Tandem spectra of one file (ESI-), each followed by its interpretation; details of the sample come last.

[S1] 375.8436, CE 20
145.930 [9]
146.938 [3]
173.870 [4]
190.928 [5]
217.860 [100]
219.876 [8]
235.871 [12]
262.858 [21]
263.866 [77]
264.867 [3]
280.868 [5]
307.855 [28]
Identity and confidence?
Reads as inorganic or metal-containing ion.

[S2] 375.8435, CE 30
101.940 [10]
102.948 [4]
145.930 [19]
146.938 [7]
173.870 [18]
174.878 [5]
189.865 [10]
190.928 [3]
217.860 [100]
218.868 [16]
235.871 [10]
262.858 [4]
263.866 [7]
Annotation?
Reads as inorganic or metal-containing ion.

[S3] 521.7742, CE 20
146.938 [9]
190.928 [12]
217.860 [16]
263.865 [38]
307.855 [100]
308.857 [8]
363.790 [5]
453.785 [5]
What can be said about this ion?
Reads as inorganic or metal-containing ion.

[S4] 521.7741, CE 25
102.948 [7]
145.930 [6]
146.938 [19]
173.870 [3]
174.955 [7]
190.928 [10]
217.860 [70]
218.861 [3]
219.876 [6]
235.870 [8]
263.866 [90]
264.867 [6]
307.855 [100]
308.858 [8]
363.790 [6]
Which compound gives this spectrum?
Reads as inorganic or metal-containing ion.

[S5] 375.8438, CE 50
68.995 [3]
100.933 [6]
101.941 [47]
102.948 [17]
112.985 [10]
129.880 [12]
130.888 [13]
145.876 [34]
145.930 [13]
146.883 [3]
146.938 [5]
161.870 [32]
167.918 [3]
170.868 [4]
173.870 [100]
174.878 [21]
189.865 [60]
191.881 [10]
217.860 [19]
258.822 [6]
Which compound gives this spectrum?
Reads as inorganic or metal-containing ion.

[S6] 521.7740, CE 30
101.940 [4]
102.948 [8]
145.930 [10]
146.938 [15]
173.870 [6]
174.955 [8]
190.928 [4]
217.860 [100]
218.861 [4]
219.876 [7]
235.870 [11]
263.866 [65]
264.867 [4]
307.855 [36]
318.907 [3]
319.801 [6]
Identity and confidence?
Reads as inorganic or metal-containing ion.

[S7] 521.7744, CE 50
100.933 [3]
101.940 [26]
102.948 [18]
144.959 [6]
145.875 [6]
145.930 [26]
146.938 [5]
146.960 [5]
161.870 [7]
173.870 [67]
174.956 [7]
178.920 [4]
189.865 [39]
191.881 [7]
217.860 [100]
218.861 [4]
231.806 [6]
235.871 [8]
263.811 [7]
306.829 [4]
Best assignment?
Reads as inorganic or metal-containing ion.

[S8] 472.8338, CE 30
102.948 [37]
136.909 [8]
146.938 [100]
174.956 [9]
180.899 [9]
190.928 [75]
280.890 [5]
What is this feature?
Reads as inorganic or metal-containing ion.

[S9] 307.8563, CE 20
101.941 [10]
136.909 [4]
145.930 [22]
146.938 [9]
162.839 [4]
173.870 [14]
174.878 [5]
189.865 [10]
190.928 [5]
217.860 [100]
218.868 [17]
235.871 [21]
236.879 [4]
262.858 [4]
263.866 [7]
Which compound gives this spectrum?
Reads as inorganic or metal-containing ion.

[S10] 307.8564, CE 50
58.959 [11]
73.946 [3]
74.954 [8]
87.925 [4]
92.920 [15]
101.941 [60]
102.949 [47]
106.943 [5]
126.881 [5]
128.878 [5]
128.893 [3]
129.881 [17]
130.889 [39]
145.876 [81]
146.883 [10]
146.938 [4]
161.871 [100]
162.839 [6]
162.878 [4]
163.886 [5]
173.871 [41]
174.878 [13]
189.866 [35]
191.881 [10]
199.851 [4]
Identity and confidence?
Reads as inorganic or metal-containing ion. A better scan would help confirm this.

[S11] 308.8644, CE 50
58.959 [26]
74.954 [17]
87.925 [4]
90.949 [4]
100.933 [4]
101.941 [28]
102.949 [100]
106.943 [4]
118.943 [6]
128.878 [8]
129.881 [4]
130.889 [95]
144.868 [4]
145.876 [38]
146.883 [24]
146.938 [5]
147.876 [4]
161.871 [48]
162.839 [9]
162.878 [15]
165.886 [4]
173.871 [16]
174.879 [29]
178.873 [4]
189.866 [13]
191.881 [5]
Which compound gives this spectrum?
Reads as inorganic or metal-containing ion.

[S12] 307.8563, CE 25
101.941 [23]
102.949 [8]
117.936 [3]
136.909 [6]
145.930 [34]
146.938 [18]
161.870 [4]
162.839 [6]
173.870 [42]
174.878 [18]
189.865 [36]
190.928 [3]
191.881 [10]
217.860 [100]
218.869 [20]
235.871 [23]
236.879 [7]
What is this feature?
Reads as inorganic or metal-containing ion.

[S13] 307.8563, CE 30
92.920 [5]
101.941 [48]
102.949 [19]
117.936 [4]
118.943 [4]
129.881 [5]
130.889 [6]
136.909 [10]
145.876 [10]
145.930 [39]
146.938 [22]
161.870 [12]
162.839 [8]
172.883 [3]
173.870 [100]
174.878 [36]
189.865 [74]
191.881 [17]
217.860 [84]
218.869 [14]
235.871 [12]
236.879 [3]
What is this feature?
Reads as inorganic or metal-containing ion.

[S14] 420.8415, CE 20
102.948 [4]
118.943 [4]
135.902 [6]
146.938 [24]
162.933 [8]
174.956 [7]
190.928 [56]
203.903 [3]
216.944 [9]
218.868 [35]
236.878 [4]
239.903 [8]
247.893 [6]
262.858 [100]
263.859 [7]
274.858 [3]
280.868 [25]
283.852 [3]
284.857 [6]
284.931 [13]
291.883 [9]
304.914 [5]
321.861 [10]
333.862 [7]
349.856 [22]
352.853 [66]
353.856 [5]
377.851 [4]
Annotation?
Reads as inorganic or metal-containing ion.

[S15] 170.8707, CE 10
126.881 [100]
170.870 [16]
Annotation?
Reads as inorganic or metal-containing ion. A better scan would help confirm this.

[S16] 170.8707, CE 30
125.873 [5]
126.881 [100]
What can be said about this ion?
Reads as inorganic or metal-containing ion.

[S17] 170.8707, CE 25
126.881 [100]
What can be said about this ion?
Reads as inorganic or metal-containing ion.

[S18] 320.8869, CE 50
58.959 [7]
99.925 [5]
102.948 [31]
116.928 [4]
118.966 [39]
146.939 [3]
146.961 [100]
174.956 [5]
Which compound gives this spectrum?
Reads as inorganic or metal-containing ion.

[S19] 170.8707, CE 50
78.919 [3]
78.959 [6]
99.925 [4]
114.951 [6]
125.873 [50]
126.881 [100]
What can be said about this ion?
Reads as inorganic or metal-containing ion. A better scan would help confirm this.

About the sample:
Study organism: Homo sapiens
Project: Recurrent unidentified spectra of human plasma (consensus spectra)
